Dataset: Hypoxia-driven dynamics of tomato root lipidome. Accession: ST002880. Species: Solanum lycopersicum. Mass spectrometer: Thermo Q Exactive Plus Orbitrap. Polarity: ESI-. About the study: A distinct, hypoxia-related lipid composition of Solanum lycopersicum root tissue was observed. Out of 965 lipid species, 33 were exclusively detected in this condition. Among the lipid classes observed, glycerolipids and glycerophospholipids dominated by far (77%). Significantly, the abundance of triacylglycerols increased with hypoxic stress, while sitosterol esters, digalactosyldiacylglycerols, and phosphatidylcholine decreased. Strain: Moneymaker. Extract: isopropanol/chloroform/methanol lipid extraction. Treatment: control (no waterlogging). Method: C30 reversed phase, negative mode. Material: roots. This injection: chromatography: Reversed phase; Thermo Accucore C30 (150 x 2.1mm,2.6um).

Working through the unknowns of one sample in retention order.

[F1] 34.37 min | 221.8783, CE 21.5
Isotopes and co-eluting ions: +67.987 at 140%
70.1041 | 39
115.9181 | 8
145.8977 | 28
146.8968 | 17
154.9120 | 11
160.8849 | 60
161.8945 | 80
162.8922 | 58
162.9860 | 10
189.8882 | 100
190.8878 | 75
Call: Likely inorganic or metal-containing ion. (p = 0.80)

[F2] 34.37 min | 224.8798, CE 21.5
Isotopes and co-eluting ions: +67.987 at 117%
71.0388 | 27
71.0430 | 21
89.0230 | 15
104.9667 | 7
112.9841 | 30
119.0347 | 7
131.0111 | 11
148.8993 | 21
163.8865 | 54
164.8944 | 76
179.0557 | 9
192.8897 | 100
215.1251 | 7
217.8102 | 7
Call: Likely inorganic or metal-containing ion. (p = 0.80)

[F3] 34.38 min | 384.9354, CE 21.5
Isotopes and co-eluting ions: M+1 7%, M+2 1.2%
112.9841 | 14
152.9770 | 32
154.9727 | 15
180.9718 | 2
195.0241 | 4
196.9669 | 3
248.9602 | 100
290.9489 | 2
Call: Likely inorganic or metal-containing ion. (p = 0.80)

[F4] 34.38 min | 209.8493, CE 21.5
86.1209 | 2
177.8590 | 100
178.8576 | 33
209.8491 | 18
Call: Likely inorganic or metal-containing ion. A better scan would help confirm this. (p = 0.78)

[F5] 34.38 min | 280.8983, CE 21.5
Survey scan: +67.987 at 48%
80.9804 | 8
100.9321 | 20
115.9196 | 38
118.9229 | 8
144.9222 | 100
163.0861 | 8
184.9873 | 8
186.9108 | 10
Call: Likely inorganic or metal-containing ion. (p = 0.80)

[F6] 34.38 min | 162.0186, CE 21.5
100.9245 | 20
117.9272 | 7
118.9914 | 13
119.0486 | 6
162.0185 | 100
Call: Likely inorganic or metal-containing ion. A better scan would help confirm this. (p = 0.78)

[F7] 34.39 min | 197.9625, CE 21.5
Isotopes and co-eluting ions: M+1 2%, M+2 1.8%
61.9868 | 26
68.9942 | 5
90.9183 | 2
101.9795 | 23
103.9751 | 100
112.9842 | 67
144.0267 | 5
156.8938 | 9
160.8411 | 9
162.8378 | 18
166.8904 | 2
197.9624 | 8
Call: Likely inorganic or metal-containing ion. (p = 0.80)

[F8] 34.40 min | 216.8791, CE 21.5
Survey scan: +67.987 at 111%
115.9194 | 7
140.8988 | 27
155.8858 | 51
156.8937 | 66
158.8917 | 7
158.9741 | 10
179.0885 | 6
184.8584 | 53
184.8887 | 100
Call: Likely inorganic or metal-containing ion. (p = 0.80)

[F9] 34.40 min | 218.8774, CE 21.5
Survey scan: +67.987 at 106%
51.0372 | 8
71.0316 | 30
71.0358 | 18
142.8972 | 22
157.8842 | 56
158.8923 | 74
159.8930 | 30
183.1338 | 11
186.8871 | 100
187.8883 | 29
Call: Likely inorganic or metal-containing ion. (p = 0.80)

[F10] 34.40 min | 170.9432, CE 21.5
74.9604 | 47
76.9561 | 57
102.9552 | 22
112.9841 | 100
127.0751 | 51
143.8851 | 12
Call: Likely inorganic or metal-containing ion. (p = 0.80) The spectrum may be mixed.

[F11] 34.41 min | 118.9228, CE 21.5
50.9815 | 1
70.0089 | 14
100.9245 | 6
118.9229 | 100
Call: Likely inorganic or metal-containing ion. A better scan would help confirm this. (p = 0.78)

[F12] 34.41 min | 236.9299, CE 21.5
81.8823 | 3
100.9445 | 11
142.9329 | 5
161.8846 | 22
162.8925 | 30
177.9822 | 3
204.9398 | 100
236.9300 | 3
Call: Likely inorganic or metal-containing ion. (p = 0.80)

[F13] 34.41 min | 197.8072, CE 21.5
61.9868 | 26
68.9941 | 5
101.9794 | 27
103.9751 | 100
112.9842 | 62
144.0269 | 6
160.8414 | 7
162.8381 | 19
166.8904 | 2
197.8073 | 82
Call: Likely inorganic or metal-containing ion. (p = 0.80) The spectrum may be mixed.

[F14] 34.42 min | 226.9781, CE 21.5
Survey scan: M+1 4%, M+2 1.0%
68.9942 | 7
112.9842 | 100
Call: Likely inorganic or metal-containing ion. A better scan would help confirm this. (p = 0.78)

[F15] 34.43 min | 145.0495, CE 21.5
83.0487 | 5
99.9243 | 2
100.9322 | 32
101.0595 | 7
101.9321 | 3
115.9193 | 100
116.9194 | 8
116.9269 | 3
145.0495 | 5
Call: Likely inorganic or metal-containing ion. (p = 0.80) The spectrum may be mixed.

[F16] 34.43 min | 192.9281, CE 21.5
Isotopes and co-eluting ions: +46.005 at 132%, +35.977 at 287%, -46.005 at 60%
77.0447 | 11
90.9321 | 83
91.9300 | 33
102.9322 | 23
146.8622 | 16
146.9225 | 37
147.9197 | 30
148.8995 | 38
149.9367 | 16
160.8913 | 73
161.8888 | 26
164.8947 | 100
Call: Likely inorganic or metal-containing ion. (p = 0.80)

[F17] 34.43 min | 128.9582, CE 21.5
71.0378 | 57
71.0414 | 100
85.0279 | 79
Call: Likely inorganic or metal-containing ion. A better scan would help confirm this. (p = 0.78) The spectrum may be mixed.

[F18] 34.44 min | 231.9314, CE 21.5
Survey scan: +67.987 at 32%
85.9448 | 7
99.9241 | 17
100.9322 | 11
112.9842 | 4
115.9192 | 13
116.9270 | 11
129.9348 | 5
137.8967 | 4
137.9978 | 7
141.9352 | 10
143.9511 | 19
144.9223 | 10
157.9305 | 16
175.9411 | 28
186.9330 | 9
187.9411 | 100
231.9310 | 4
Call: Likely inorganic or metal-containing ion. (p = 0.80)

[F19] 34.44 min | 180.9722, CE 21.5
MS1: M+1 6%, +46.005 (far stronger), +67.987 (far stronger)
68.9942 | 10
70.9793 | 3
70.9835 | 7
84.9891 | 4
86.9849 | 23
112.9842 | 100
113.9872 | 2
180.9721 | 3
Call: Likely inorganic or metal-containing ion. (p = 0.80)
